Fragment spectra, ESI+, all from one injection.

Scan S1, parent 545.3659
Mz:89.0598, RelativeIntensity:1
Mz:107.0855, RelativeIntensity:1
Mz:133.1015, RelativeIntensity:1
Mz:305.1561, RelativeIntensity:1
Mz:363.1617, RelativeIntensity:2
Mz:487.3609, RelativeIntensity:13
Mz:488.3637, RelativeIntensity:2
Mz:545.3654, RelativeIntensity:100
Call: Likely CCCCCCCCCCCCCOCCOCCOCCOCCOCCOCCOCC(=O)O or a close isomer (C27H54O9, [M+Na]+). (p = 0.72). Eluted at 434 s.
Possible structures for C27H54O9 [M+Na]+ (probability): CCCCCCCCCCCCCOCCOCCOCCOCCOCCOCCOCC(=O)O (72%) | none of these (28%)
Peak assignments: 89.0598 C4H9O2+ | 107.0855 C8H11+ | 133.1015 C10H13+ | 363.1617 C14H28NaO9+ | 487.3609 C25H52NaO7+ loss of C2H2O2 | 545.3654 C27H54NaO9+ precursor

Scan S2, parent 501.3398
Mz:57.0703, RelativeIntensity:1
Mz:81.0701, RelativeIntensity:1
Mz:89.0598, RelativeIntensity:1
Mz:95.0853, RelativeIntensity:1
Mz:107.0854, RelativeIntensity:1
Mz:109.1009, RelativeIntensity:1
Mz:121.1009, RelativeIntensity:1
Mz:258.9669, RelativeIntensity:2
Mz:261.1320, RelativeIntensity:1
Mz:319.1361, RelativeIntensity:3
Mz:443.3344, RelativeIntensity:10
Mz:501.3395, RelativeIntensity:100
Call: [M+Na]+ of C25H50O8; a weak lead is CCCCCCCCCCCCCOCCOCCOCCOCCOCCOCC(=O)O or something close to it. Likely class: Carboxylic acids and derivatives. (p = 0.70). Eluted at 434 s.
Possible structures for C25H50O8 [M+Na]+ (probability): CCCCCCCCCCCCCOCCOCCOCCOCCOCCOCC(=O)O (70%) | none of these (30%)
Peak assignments: 57.0703 C4H9+ | 81.0701 C6H9+ | 89.0598 C4H9O2+ | 95.0853 C7H11+ | 107.0854 C8H11+ | 109.1009 C8H13+ | 261.1320 C10H22NaO6+ | 319.1361 C12H24NaO8+ | 443.3344 C23H48NaO6+ loss of C2H2O2 | 501.3395 C25H50NaO8+ precursor

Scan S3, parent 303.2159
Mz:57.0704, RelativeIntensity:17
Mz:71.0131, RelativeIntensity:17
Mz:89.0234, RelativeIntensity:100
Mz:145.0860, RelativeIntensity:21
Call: Tentatively dibutyl 2-butoxybutanedioate, CCCCOC(=O)CC(OCCCC)C(=O)OCCCC (C16H30O5, [M+H]+). (p = 0.60). Eluted at 435 s.
Possible structures for C16H30O5 [M+H]+ (probability): dibutyl 2-butoxybutanedioate, CCCCOC(=O)CC(OCCCC)C(=O)OCCCC (60%) | bis(2-methylpropyl) 2-(2-methylpropoxy)butanedioate, CC(C)COC(=O)CC(OCC(C)C)C(=O)OCC(C)C (9%) | none of these (31%)
Peak assignments: 57.0704 C4H9+ | 71.0131 C3H3O2+ | 89.0234 C3H5O3+ | 145.0860 C7H13O3+

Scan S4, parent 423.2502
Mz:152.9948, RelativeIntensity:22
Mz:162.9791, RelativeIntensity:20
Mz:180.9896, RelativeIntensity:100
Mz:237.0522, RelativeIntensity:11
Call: Tentatively dibutyl 2-dibutoxyphosphorylbutanedioate, CCCCOC(=O)CC(C(=O)OCCCC)P(=O)(OCCCC)OCCCC (C20H39O7P, [M+H]+). Likely class: Organic phosphonic acids and derivatives. (p = 0.63). Eluted at 436 s.
Possible structures for C20H39O7P [M+H]+ (probability): dibutyl 2-dibutoxyphosphorylbutanedioate, CCCCOC(=O)CC(C(=O)OCCCC)P(=O)(OCCCC)OCCCC (63%) | none of these (37%)
Peak assignments: 152.9948 C3H6O5P+ | 162.9791 C4H4O5P+ | 180.9896 C4H6O6P+ | 237.0522 C8H14O6P+

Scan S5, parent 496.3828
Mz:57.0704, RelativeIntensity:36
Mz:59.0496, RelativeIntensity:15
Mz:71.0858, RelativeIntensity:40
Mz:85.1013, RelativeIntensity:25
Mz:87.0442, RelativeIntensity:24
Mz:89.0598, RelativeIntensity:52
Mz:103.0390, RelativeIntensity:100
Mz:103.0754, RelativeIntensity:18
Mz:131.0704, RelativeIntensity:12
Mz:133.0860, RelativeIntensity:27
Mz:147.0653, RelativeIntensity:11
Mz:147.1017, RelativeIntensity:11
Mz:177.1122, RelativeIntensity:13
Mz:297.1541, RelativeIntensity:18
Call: [M+NH4]+ of C25H50O8; a weak lead is CCCCCCCCCCCCCOCCOCCOCCOCCOCCOCC(=O)O or something close to it. (p = 0.60). Eluted at 436 s.
Possible structures for C25H50O8 [M+NH4]+ (probability): CCCCCCCCCCCCCOCCOCCOCCOCCOCCOCC(=O)O (60%) | none of these (40%)
Peak assignments: 57.0704 C4H9+ | 59.0496 C3H7O+ | 71.0858 C5H11+ | 85.1013 C6H13+ | 87.0442 C4H7O2+ | 89.0598 C4H9O2+ | 103.0390 C4H7O3+ | 103.0754 C5H11O2+ | 131.0704 C6H11O3+ | 133.0860 C6H13O3+ | 147.0653 C6H11O4+ | 147.1017 C7H15O3+ | 177.1122 C8H17O4+ | 297.1541 C12H25O8+

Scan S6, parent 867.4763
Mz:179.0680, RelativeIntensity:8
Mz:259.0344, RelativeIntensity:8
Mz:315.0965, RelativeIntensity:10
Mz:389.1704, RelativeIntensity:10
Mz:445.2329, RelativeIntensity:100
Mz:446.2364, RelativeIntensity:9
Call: Tentative composition C40H78NaO14P2+. (p = 0.73). Eluted at 437 s.
Peak assignments: 179.0680 C8H12NaO3+ | 259.0344 C8H13NaO6P+ | 315.0965 C12H21NaO6P+ | 389.1704 C16H31NaO7P+ | 445.2329 C20H39NaO7P+

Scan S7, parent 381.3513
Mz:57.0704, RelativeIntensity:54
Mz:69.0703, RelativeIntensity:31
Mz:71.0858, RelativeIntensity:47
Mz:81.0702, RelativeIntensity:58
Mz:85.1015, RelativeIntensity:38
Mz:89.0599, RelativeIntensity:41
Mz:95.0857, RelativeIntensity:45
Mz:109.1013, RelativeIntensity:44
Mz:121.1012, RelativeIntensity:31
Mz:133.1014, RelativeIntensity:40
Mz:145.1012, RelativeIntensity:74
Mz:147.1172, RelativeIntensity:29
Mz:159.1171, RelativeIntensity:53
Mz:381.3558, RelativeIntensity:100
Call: Tentative formulas, best first: C28H45+ (95% of fragment height). If C28H45+: peaks explained: 159.1171 C12H15+, 147.1172 C11H15+, 145.1012 C11H13+, 133.1014 C10H13+, 109.1013 C8H13+, 95.0857 C7H11+, 85.1015 C6H13+, 81.0702 C6H9+, 71.0858 C5H11+, 69.0703 C5H9+, 57.0704 C4H9+. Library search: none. Eluted at 438 s.

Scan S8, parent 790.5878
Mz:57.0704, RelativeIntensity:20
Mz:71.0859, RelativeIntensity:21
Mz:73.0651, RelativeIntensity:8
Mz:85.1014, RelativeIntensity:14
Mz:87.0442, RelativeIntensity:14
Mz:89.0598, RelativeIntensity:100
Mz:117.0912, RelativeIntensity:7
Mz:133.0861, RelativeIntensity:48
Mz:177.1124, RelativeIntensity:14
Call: Ion C39H84NO14+, likely [M+NH4]+ of C39H80O14; structure open. Likely class: Organooxygen compounds. (p = 0.90). Eluted at 441 s.
Possible structures for C39H80O14 [M+NH4]+ (probability): CCCCCCCCCCCCCOCCOCCOCCOCCOCCOCCOCCOCCOCCOCCOCCOCCOCCO (26%) | CC(C)CCCCCCCCCCOCCOCCOCCOCCOCCOCCOCCOCCOCCOCCOCCOCCOCCO (5%) | none of these (69%)
Peak assignments: 57.0704 C4H9+ | 71.0859 C5H11+ | 73.0651 C4H9O+ | 85.1014 C6H13+ | 87.0442 C4H7O2+ | 89.0598 C4H9O2+ | 117.0912 C6H13O2+ | 133.0861 C6H13O3+ | 177.1124 C8H17O4+

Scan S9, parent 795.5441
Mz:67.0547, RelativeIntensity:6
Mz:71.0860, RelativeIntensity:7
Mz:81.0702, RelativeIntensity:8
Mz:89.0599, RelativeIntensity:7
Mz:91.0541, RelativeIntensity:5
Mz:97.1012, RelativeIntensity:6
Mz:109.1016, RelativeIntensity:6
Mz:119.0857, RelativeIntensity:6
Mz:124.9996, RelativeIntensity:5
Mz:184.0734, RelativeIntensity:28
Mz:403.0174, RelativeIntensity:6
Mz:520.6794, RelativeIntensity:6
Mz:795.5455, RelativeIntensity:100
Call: Low-mass fragments fit 119.0857 C9H11+, 109.1016 C8H13+, 97.1012 C7H13+, 91.0541 C7H7+, 89.0599 C4H9O2+, 81.0702 C6H9+, 71.0860 C5H11+, 67.0547 C5H7+. Formula: undetermined. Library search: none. Eluted at 443 s.

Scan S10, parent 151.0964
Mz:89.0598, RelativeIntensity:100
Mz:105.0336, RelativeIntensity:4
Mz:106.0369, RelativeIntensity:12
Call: Tentatively Triethylene glycol, OCCOCCOCCO (C6H14O4, [M+H]+). Likely class: Organooxygen compounds. (p = 0.53). Eluted at 447 s.
Possible structures for C6H14O4 [M+H]+ (probability): Triethylene glycol, OCCOCCOCCO (53%) | none of these (47%)
Peak assignments: 89.0598 C4H9O2+ loss of C2H6O2

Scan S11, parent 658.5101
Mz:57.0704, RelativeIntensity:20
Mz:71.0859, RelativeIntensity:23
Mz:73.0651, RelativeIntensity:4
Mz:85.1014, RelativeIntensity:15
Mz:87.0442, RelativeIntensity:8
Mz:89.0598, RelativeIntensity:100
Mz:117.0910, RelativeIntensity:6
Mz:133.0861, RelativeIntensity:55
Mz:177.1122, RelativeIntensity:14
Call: [M+NH4]+ of C33H68O11; a weak lead is C13-Alcohol-10-ethoxylate, CCCCCCCCCCCCCOCCOCCOCCOCCOCCOCCOCCOCCOCCOCCO or something close to it. Likely class: Organooxygen compounds. (p = 0.53). Eluted at 447 s.
Possible structures for C33H68O11 [M+NH4]+ (probability): C13-Alcohol-10-ethoxylate, CCCCCCCCCCCCCOCCOCCOCCOCCOCCOCCOCCOCCOCCOCCO (38%) | CC(C)CCCCCCCCCCOCCOCCOCCOCCOCCOCCOCCOCCOCCOCCO (4%) | none of these (58%)
Peak assignments: 57.0704 C4H9+ | 71.0859 C5H11+ | 73.0651 C4H9O+ | 85.1014 C6H13+ | 87.0442 C4H7O2+ | 89.0598 C4H9O2+ | 117.0910 C6H13O2+ | 133.0861 C6H13O3+ | 177.1122 C8H17O4+

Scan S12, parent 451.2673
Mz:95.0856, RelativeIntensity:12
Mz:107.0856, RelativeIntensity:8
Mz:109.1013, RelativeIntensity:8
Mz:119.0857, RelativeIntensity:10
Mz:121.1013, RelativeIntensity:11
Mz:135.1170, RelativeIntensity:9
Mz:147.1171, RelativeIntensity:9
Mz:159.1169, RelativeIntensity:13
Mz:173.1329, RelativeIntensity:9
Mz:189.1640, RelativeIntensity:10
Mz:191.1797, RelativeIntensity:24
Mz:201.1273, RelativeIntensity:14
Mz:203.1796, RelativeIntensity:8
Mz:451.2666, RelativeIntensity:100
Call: Ion C23H40NaO7+, likely [M+Na]+ of C23H40O7; structure open. This ion alone may not settle the call. (p = 0.74). Eluted at 448 s.
Peak assignments: 95.0856 C7H11+ | 107.0856 C8H11+ | 109.1013 C8H13+ | 119.0857 C9H11+ | 135.1170 C10H15+ | 147.1171 C11H15+ | 159.1169 C12H15+ | 173.1329 C13H17+ | 189.1640 C14H21+ | 191.1797 C14H23+ | 201.1273 C14H17O+ | 203.1796 C15H23+ | 451.2666 C23H40NaO7+ precursor

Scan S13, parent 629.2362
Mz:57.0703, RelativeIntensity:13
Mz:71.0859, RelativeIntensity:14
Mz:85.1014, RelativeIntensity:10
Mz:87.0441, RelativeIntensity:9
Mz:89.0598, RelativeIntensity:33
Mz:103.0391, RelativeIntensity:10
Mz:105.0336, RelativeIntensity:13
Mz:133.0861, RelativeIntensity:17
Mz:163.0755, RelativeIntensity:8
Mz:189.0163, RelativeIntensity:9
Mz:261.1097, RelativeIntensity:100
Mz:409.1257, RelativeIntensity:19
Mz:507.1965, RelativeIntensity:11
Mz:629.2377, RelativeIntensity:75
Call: Low-mass fragments fit 133.0861 C6H13O3+, 103.0391 C4H7O3+, 89.0598 C4H9O2+, 87.0441 C4H7O2+, 85.1014 C6H13+, 71.0859 C5H11+, 57.0703 C4H9+. Tentative formulas, best first: C34H38NaO10+ (93% of fragment height). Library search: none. Eluted at 449 s.

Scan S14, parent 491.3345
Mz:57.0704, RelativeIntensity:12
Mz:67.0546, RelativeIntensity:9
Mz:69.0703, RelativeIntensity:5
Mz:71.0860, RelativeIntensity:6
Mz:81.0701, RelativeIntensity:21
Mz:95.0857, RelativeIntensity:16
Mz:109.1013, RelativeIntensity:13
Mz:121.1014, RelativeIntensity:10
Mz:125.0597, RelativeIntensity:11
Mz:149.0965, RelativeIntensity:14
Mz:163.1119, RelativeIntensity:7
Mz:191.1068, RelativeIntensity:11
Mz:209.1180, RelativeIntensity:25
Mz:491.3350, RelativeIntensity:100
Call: Tentative composition C29H47O6+. A better scan would help confirm this. (p = 0.68). Eluted at 452 s.
Peak assignments: 57.0704 C4H9+ | 67.0546 C5H7+ | 69.0703 C5H9+ | 71.0860 C5H11+ | 81.0701 C6H9+ | 95.0857 C7H11+ | 109.1013 C8H13+ | 125.0597 C7H9O2+ | 149.0965 C10H13O+ | 163.1119 C11H15O+ | 191.1068 C12H15O2+ | 209.1180 C12H17O3+ | 491.3350 C29H47O6+ precursor

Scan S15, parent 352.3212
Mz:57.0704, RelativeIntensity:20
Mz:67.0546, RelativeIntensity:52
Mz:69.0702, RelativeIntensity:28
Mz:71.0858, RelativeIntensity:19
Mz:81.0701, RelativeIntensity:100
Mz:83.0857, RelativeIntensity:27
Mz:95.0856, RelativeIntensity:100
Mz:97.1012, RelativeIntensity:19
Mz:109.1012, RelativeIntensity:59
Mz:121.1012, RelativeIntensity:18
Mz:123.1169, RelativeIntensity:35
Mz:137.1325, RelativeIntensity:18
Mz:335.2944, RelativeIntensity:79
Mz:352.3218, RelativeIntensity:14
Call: A weak lead: FA 22:3, C22H38O2, [M+NH4]+. (p = 0.54). Eluted at 452 s.
Peak assignments: 57.0704 C4H9+ | 67.0546 C5H7+ | 69.0702 C5H9+ | 71.0858 C5H11+ | 81.0701 C6H9+ | 83.0857 C6H11+ | 95.0856 C7H11+ | 97.1012 C7H13+ | 109.1012 C8H13+ | 123.1169 C9H15+ | 137.1325 C10H17+ | 335.2944 C22H39O2+ loss of NH3 | 352.3218 C22H42NO2+ precursor

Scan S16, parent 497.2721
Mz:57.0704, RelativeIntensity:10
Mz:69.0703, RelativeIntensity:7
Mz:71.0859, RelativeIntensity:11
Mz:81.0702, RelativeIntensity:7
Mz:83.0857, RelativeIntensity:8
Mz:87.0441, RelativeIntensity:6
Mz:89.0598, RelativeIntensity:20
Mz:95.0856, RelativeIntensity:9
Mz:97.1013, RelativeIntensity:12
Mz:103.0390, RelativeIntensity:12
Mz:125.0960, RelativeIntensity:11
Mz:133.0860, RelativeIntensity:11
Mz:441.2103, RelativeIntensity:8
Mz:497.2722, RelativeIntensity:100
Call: Ion C24H42NaO9+, likely [M+Na]+ of C24H42O9; structure open. A better scan would help confirm this. (p = 0.86). Eluted at 452 s.
Peak assignments: 57.0704 C4H9+ | 69.0703 C5H9+ | 71.0859 C5H11+ | 81.0702 C6H9+ | 83.0857 C6H11+ | 87.0441 C4H7O2+ | 89.0598 C4H9O2+ | 95.0856 C7H11+ | 97.1013 C7H13+ | 103.0390 C4H7O3+ | 133.0860 C6H13O3+ | 441.2103 C20H34NaO9+ loss of C4H8 | 497.2722 C24H42NaO9+ precursor

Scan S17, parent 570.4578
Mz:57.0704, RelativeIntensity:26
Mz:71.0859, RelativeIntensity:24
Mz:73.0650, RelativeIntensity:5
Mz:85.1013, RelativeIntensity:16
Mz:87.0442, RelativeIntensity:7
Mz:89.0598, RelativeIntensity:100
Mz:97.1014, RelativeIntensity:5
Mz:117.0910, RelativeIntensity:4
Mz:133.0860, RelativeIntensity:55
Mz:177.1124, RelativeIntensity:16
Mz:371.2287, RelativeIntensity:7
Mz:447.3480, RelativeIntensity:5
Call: [M+NH4]+ of C29H60O9; a weak lead is CCCCCCCCCCCCCOCCOCCOCCOCCOCCOCCOCCOCCO or something close to it. Likely class: Organooxygen compounds. (p = 0.52). Eluted at 452 s.
Possible structures for C29H60O9 [M+NH4]+ (probability): CCCCCCCCCCCCCOCCOCCOCCOCCOCCOCCOCCOCCO (41%) | CC(C)CCCCCCCCCCOCCOCCOCCOCCOCCOCCOCCOCCO (10%) | none of these (49%)
Peak assignments: 57.0704 C4H9+ | 71.0859 C5H11+ | 73.0650 C4H9O+ | 85.1013 C6H13+ | 87.0442 C4H7O2+ | 89.0598 C4H9O2+ | 97.1014 C7H13+ | 117.0910 C6H13O2+ | 133.0860 C6H13O3+ | 177.1124 C8H17O4+ | 371.2287 C16H35O9+

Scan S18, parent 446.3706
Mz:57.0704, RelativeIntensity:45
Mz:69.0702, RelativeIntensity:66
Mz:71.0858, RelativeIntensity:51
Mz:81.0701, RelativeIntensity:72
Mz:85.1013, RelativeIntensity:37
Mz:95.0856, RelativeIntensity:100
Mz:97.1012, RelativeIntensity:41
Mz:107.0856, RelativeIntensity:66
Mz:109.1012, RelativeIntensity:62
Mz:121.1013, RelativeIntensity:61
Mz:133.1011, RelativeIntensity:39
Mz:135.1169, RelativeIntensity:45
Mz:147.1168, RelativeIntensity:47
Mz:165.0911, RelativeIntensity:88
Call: Tentative composition C29H49O3+. The selected precursor is its M+1 isotope peak. (p = 0.85). Eluted at 453 s.

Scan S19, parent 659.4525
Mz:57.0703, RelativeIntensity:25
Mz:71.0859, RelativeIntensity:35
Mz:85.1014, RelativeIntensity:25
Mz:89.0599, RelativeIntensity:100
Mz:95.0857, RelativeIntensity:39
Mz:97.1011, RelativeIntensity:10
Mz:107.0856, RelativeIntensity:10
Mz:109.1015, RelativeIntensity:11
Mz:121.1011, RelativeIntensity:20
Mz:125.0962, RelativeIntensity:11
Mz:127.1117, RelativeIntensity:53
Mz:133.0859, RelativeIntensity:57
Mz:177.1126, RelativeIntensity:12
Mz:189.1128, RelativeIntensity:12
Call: Tentative composition C39H63O8+. The call may need more than this one scan. (p = 0.54). Eluted at 454 s.
Possible structures for C39H62O8 [M+H]+ (probability): C=CC=CCCC1OC2CCC3(C)OC4C(O)CC5(C)OC(CCC=C(C)C(C)=CCO)C(C)CC5OC4CC3OC2CCC1(C)O (26%) | none of these (74%)
Peak assignments: 57.0703 C4H9+ | 71.0859 C5H11+ | 85.1014 C6H13+ | 95.0857 C7H11+ | 97.1011 C7H13+ | 107.0856 C8H11+ | 109.1015 C8H13+ | 127.1117 C8H15O+ | 189.1128 C9H17O4+

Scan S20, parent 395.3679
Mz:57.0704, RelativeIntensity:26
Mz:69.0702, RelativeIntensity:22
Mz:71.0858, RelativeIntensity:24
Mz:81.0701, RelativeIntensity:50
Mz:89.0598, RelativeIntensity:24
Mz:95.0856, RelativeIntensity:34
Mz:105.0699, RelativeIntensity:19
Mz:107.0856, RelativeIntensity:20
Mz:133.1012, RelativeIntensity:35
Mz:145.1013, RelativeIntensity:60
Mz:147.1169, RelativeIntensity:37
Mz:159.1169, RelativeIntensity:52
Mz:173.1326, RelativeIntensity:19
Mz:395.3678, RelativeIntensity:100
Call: Ion C29H47+, likely [M+H-2H2O]+ of C29H50O2; structure open. Likely class: Steroids and steroid derivatives. (p = 0.86). Eluted at 455 s.
Peak assignments: 57.0704 C4H9+ | 69.0702 C5H9+ | 71.0858 C5H11+ | 81.0701 C6H9+ | 95.0856 C7H11+ | 105.0699 C8H9+ | 107.0856 C8H11+ | 133.1012 C10H13+ | 145.1013 C11H13+ | 147.1169 C11H15+ | 159.1169 C12H15+ | 173.1326 C13H17+ | 395.3678 C29H47+ precursor

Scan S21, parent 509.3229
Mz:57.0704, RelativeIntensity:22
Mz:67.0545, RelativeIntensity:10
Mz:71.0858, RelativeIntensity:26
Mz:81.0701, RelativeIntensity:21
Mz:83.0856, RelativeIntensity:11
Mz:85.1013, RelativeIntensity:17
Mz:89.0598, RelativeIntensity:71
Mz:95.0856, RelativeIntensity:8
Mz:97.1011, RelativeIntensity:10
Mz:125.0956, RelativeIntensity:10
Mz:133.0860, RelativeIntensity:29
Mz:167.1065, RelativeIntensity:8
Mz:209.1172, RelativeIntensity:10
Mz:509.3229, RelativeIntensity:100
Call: Ion C30H46NaO5+, likely [M+Na]+ of C30H46O5; structure open. This ion alone may not settle the call. (p = 0.82). Eluted at 455 s.
Peak assignments: 57.0704 C4H9+ | 67.0545 C5H7+ | 71.0858 C5H11+ | 81.0701 C6H9+ | 83.0856 C6H11+ | 85.1013 C6H13+ | 95.0856 C7H11+ | 97.1011 C7H13+ | 167.1065 C10H15O2+ | 209.1172 C12H17O3+ | 509.3229 C30H46NaO5+ precursor

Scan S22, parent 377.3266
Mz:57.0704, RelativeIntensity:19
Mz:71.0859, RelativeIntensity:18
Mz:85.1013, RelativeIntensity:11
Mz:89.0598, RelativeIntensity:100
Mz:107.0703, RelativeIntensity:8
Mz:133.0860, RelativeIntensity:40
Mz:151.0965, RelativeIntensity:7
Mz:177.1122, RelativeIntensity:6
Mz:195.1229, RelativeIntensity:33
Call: [M+H]+ of C21H44O5; a weak lead is 2-[2-[2-(2-tridecoxyethoxy)ethoxy]ethoxy]ethanol, CCCCCCCCCCCCCOCCOCCOCCOCCO or something close to it. Likely class: Organooxygen compounds. (p = 0.58). Eluted at 456 s.
Possible structures for C21H44O5 [M+H]+ (probability): 2-[2-[2-(2-tridecoxyethoxy)ethoxy]ethoxy]ethanol, CCCCCCCCCCCCCOCCOCCOCCOCCO (58%) | none of these (42%)
Peak assignments: 57.0704 C4H9+ | 71.0859 C5H11+ | 85.1013 C6H13+ | 107.0703 C4H11O3+ | 151.0965 C6H15O4+ | 195.1229 C8H19O5+

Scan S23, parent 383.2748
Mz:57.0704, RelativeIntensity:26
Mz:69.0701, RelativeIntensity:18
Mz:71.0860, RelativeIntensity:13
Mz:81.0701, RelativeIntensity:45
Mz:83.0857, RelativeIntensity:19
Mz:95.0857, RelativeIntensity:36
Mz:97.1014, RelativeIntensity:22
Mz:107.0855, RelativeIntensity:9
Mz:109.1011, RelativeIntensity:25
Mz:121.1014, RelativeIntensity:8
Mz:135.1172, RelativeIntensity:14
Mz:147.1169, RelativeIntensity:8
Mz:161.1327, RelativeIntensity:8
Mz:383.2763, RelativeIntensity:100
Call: Ion C20H40NaO5+, likely [M+Na]+ of C20H40O5; structure open. This ion alone may not settle the call. (p = 0.74). Eluted at 456 s.
Peak assignments: 57.0704 C4H9+ | 69.0701 C5H9+ | 71.0860 C5H11+ | 81.0701 C6H9+ | 83.0857 C6H11+ | 95.0857 C7H11+ | 97.1014 C7H13+ | 107.0855 C8H11+ | 109.1011 C8H13+ | 135.1172 C10H15+ | 147.1169 C11H15+ | 161.1327 C12H17+ | 383.2763 C20H40NaO5+ precursor

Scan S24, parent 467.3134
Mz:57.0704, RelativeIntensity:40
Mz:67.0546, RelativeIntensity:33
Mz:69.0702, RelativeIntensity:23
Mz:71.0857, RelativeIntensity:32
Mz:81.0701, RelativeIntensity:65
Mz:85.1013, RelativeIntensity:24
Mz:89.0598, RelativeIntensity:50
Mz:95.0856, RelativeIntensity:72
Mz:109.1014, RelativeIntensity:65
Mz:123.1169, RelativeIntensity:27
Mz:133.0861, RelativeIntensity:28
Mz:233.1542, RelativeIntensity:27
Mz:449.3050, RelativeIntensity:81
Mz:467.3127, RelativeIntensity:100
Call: Tentative composition C28H44NaO4+. (p = 0.59). Eluted at 457 s.
Peak assignments: 57.0704 C4H9+ | 67.0546 C5H7+ | 69.0702 C5H9+ | 71.0857 C5H11+ | 81.0701 C6H9+ | 85.1013 C6H13+ | 95.0856 C7H11+ | 109.1014 C8H13+ | 123.1169 C9H15+ | 233.1542 C15H21O2+ | 467.3127 C28H44NaO4+ precursor

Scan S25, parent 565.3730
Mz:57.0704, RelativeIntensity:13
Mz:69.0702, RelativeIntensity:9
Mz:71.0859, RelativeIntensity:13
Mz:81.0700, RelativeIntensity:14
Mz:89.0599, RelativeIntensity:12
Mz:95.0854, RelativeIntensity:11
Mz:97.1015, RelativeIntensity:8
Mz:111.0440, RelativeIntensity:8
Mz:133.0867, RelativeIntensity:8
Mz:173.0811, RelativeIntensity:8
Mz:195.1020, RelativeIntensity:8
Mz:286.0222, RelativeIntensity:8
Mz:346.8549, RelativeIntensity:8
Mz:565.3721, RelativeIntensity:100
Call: Tentative composition C32H53O8+. (p = 0.77). Eluted at 458 s.
Peak assignments: 57.0704 C4H9+ | 69.0702 C5H9+ | 71.0859 C5H11+ | 81.0700 C6H9+ | 95.0854 C7H11+ | 97.1015 C7H13+ | 111.0440 C6H7O2+ | 173.0811 C8H13O4+ | 195.1020 C11H15O3+ | 565.3721 C32H53O8+ precursor

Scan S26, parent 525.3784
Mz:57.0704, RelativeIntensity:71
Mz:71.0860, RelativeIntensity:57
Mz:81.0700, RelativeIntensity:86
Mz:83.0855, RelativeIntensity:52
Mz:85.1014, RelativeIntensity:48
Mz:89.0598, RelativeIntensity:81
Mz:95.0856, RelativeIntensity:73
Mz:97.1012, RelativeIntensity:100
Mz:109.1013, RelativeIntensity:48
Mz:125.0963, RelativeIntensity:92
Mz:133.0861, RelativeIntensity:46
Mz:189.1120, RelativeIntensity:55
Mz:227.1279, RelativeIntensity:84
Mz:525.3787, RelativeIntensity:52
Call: Tentative composition C30H53O7+. Eluted at 460 s.
Peak assignments: 57.0704 C4H9+ | 71.0860 C5H11+ | 81.0700 C6H9+ | 83.0855 C6H11+ | 85.1014 C6H13+ | 95.0856 C7H11+ | 97.1012 C7H13+ | 109.1013 C8H13+ | 189.1120 C9H17O4+ | 227.1279 C12H19O4+ | 525.3787 C30H53O7+ precursor

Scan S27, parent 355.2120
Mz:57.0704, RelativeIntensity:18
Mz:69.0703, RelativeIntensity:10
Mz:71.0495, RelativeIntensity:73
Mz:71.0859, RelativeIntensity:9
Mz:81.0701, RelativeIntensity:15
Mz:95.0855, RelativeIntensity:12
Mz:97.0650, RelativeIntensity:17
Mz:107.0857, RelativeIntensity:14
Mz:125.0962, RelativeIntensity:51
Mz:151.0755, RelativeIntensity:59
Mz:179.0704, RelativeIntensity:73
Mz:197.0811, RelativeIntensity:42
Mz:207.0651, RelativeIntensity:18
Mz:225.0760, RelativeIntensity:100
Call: Ion C19H31O6+, likely [M+H]+ of C19H30O6; structure open. (p = 0.82). Eluted at 461 s.
Peak assignments: 57.0704 C4H9+ | 69.0703 C5H9+ | 71.0495 C4H7O+ | 71.0859 C5H11+ | 81.0701 C6H9+ | 95.0855 C7H11+ | 97.0650 C6H9O+ | 107.0857 C8H11+ | 151.0755 C9H11O2+ | 179.0704 C10H11O3+ | 197.0811 C10H13O4+ | 225.0760 C11H13O5+

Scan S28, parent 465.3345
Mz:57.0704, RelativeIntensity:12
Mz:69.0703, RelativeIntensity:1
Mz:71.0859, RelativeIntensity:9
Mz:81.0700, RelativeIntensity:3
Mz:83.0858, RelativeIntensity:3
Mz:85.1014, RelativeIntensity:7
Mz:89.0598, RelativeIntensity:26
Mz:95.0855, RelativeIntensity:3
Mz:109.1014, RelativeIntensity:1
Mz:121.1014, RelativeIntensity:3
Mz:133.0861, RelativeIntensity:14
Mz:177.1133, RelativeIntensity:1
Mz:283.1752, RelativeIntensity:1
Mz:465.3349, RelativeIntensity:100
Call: Tentative composition C29H46NaO3+. A better scan would help confirm this. (p = 0.53). Eluted at 462 s.
Peak assignments: 57.0704 C4H9+ | 69.0703 C5H9+ | 71.0859 C5H11+ | 81.0700 C6H9+ | 83.0858 C6H11+ | 85.1014 C6H13+ | 95.0855 C7H11+ | 109.1014 C8H13+ | 465.3349 C29H46NaO3+ precursor

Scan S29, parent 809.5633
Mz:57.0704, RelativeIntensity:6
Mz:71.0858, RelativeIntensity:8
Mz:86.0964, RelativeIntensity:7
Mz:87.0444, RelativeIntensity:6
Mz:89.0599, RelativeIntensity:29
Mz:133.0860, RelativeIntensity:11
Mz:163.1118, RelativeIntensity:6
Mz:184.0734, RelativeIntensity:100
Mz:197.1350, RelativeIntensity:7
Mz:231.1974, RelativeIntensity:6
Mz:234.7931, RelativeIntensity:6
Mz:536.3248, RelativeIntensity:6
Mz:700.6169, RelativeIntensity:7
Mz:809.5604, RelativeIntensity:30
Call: Low-mass fragments fit 163.1118 C11H15O+, 133.0860 C6H13O3+, 89.0599 C4H9O2+, 87.0444 C4H7O2+, 86.0964 C5H12N+, 71.0858 C5H11+, 57.0704 C4H9+. Formula: undetermined. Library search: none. Eluted at 462 s.

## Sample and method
Species: Homo sapiens
MS platform: Q Exactive
Sample metadata: material: feces; swab type: S3; method: C18 RP-UHPLC Q Exactive positive; extract: 90% ethanol
Study: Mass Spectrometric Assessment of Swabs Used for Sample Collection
